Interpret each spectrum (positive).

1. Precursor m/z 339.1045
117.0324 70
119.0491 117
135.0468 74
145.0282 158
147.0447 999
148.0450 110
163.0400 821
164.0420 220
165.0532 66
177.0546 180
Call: Ion formula probably C16H19O8+. The call may need more than this one scan. It comes off at 3.7 min.
Peak assignments: 117.0324 C8H5O+; 119.0491 C8H7O+; 145.0282 C9H5O2+; 147.0447 C9H7O2+; 163.0400 C9H7O3+; 165.0532 C9H9O3+; 177.0546 C10H9O3+

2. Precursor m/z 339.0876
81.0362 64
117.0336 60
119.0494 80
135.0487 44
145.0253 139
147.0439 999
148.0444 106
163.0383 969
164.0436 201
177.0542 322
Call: Ion formula probably C16H17O8+. The selected precursor is its M+2 isotope peak. It comes off at 3.8 min.

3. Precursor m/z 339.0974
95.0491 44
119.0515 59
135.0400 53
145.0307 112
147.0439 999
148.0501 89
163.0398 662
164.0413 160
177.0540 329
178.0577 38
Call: Ion formula probably C16H17O8+. The selected precursor is its M+2 isotope peak. It comes off at 3.8 min.

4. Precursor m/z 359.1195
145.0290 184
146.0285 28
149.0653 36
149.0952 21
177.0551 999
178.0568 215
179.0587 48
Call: C18H19N2O6+; most likely C18H18N2O6 as [M+H]+. No structure assigned. A better scan would help confirm this. It comes off at 3.9 min.
Peak assignments: 145.0290 C9H5O2+; 177.0551 C10H9O3+

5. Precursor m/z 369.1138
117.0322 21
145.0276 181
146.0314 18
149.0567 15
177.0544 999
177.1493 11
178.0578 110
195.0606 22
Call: Likely 4-Feruloylquinic acid, COc1cc(C=CC(=O)OC2C(O)CC(O)(C(=O)O)CC2O)ccc1O or a close isomer (C17H20O9, [M+H]+). It comes off at 4.6 min.
Peak assignments: 145.0276 C9H5O2+; 177.0544 C10H9O3+
Candidates for C17H20O9 [M+H]+, with the chance of each: 3-O-Feruloylquinic acid, COc1cc(C=CC(=O)OC2CC(O)(C(=O)O)CC(O)C2O)ccc1O, p=30%; 4-Feruloylquinic acid, COc1cc(C=CC(=O)OC2C(O)CC(O)(C(=O)O)CC2O)ccc1O, p=16%; Methyl chlorogenate, COC(=O)C1(O)CC(O)C(O)C(OC(=O)C=Cc2ccc(O)c(O)c2)C1, p=5%; none of these, p=49%

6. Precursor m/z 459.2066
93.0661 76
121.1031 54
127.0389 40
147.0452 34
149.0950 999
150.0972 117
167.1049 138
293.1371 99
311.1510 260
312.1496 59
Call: Ion formula probably C21H32NO10+. The selected precursor is its M+1 isotope peak. It comes off at 5.6 min.

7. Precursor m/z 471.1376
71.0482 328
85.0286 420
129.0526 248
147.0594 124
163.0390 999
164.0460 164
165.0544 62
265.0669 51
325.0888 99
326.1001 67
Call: Likely metal adduct ion. It comes off at 5.7 min.

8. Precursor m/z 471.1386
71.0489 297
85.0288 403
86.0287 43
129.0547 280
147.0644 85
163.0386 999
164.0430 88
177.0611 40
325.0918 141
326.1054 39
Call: Likely metal adduct ion. It comes off at 5.7 min.

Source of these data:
Source: Eremophila stenophylla
Acquired on: micrOTOF-Q II
Preparation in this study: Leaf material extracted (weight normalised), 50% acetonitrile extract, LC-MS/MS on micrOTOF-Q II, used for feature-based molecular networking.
Sample: material: leaf extract; setting: eremean; phylogenetic clade: h3
Study: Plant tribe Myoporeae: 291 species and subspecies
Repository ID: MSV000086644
